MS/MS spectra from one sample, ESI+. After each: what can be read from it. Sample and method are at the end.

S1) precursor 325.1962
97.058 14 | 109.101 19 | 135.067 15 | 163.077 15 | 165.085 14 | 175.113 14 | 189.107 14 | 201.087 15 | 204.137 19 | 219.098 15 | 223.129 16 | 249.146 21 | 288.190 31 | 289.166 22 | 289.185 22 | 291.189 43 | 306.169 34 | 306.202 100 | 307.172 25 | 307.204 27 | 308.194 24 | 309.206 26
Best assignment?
Tentative composition C18H29O5+. This scan alone may not settle the call. Much of the strong signal is not assigned to this ion. tR 4.7 min.

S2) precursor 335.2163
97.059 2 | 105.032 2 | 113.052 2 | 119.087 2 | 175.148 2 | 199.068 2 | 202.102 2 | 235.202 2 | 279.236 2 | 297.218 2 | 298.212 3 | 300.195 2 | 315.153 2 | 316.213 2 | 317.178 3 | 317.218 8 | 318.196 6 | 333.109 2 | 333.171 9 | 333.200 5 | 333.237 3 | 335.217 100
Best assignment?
Tentative composition C18H32NaO4+. This ion alone may not settle the call. tR 4.6 min.

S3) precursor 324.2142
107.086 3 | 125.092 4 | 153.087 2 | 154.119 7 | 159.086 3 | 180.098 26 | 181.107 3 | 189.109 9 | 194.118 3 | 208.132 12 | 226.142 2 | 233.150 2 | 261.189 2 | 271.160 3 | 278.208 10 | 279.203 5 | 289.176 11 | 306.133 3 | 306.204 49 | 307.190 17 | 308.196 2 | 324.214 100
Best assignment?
Neutral losses: NH3 to 307.190, H2O to 306.204, H2O + NH3 to 289.176, CH2O2 to 278.208. Candidate ion formulas, none certain: C16H31NNaO4+ (67% of fragment height). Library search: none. tR 4.6 min.

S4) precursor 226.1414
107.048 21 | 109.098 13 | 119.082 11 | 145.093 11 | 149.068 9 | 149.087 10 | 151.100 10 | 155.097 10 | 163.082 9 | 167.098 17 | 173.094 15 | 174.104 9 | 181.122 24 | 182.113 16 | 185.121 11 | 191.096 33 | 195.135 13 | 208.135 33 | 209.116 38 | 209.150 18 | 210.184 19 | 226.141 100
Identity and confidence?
Tentative composition C12H20NO3+. This scan alone may not settle the call. tR 4.7 min.

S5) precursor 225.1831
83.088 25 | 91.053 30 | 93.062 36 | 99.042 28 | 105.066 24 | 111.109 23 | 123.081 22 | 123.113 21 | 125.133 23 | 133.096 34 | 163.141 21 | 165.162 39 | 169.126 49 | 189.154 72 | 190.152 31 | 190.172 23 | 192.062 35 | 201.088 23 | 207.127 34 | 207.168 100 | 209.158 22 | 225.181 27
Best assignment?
Tentative composition C14H25O2+. This scan alone may not settle the call. Much of the strong signal is not assigned to this ion. tR 4.8 min.

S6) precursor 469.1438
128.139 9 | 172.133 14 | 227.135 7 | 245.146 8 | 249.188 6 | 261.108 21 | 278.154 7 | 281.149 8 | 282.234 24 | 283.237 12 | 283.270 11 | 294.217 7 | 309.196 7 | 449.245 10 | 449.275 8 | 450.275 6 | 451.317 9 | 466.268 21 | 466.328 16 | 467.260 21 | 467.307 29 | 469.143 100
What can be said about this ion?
The ion is C23H26NaO9+. This ion alone may not settle the call. tR 4.6 min.

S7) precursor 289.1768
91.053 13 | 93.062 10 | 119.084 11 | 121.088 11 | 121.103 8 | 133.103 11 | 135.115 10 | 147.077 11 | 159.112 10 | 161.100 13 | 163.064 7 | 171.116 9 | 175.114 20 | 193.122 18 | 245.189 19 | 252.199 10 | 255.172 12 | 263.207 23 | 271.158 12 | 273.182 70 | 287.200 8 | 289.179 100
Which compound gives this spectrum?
Neutral losses: CO2 to 245.189. Small ions: 121.103 C9H13+. No formula scored well. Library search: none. tR 4.8 min.

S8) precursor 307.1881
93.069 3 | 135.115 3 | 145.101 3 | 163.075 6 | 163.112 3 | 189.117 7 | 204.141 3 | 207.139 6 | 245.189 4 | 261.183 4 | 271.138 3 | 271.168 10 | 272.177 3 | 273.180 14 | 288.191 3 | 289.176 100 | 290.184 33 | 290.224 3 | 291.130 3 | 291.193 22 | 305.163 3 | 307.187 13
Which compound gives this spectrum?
Tentative composition C18H27O4+. This scan alone may not settle the call. tR 4.7 min.

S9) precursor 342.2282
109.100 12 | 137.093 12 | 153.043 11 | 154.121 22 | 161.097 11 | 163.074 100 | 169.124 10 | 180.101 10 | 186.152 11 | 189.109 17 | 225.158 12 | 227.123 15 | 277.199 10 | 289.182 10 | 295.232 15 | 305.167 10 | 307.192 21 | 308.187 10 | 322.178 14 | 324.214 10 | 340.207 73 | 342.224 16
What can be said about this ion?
Tentative composition C18H32NO5+. This scan alone may not settle the call. tR 4.7 min.
Fragment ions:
  m/z 342.224 C18H32NO5+ precursor
  m/z 324.214 C18H30NO4+
  m/z 308.187 C17H26NO4+
  m/z 307.192 C18H27O4+
  m/z 289.182 C18H25O3+
  m/z 277.199 C14H29O5+
  m/z 180.101 C10H14NO2+
  m/z 163.074 C10H11O2+
  m/z 161.097 C11H13O+
  m/z 154.121 C9H16NO+
  m/z 109.100 C8H13+
Candidates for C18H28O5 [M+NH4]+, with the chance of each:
  CC(C)OCC(C)OCCOCC(C)OC(=O)c1ccccc1: 12%
  something else: 88%

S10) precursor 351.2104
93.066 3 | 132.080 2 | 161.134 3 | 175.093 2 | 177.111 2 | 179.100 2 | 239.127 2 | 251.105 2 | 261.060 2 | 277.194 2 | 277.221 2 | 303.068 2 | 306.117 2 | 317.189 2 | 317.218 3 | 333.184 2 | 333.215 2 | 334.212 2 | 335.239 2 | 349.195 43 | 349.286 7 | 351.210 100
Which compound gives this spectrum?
Tentative composition C18H32NaO5+. This ion alone may not settle the call. tR 4.6 min.

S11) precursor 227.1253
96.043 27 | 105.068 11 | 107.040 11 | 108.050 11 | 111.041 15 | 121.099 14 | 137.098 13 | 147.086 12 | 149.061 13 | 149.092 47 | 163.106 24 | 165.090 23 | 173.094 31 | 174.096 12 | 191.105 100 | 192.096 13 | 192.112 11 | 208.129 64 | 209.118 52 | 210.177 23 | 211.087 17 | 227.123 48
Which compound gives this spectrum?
Tentative composition C12H19O4+. This scan alone may not settle the call. tR 4.7 min.

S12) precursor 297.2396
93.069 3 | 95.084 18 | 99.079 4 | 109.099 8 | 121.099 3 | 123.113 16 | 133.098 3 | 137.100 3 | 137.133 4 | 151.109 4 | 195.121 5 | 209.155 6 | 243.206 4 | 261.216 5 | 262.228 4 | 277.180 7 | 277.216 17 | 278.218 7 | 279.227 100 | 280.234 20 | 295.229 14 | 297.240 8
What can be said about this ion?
The ion is C18H33O3+. This scan alone may not settle the call. tR 4.8 min.

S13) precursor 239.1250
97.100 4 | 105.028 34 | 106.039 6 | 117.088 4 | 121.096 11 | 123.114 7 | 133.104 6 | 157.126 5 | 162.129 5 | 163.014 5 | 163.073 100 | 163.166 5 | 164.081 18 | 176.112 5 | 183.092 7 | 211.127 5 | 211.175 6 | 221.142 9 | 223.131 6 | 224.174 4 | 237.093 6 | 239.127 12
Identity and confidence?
The ion is C13H19O4+. This scan alone may not settle the call. Much of the strong signal is not assigned to this ion. tR 4.6 min.

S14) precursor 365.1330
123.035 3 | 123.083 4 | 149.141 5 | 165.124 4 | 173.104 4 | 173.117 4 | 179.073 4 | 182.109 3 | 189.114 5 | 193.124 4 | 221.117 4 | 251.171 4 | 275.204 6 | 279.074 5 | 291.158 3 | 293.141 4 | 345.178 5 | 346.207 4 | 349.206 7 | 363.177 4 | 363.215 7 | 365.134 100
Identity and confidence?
Tentative composition C20H22NaO5+. This ion alone may not settle the call. tR 4.6 min.

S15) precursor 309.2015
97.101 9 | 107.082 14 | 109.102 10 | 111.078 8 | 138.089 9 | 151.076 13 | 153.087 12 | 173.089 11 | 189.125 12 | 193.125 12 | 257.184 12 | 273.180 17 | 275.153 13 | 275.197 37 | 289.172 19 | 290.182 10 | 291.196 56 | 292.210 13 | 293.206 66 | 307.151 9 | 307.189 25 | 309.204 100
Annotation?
Tentative composition C18H29O4+. This scan alone may not settle the call. tR 4.6 min.

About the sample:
Source: Homo sapiens
Mass spectrometer: maXis
Sample metadata: treatment: decomposition of donor body outdoors; method: reverse phase C18, positive ESI, maXis II; material: skin swab; clinical group: deceased; extract: 80% methanol
Title: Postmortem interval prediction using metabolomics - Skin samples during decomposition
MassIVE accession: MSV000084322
